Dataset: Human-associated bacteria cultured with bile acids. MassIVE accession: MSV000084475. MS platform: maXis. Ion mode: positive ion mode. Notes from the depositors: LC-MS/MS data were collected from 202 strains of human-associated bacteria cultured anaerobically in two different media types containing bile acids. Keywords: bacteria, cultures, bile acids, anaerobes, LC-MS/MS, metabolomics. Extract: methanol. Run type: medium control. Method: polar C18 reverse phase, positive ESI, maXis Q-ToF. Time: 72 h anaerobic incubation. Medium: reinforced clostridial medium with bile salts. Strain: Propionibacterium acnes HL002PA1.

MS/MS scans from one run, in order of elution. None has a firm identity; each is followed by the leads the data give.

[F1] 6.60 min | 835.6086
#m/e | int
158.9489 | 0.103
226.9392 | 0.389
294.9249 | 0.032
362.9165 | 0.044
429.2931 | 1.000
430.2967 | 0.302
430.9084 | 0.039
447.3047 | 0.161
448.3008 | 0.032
Best ion formula, uncertain: C47H88KO9+. Another ion of the same compound would help confirm this.
Peak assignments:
  429.2931: C29H42K+

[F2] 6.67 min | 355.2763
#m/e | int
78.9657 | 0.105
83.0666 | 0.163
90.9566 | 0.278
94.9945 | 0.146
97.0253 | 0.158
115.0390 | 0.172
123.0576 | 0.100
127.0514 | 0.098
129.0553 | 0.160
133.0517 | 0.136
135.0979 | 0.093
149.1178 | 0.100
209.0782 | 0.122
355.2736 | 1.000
By mass alone: 149.1178 C7H17O3+, 129.0553 C6H9O3+, 115.0390 C5H7O3+.

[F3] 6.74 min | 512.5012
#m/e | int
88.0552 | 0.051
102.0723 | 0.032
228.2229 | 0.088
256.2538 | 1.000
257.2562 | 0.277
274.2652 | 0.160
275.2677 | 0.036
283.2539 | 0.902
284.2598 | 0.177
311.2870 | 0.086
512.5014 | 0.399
Best ion formula, uncertain: C32H66NO3+. A better scan would help confirm this. Much of the strong signal is not assigned to this ion.
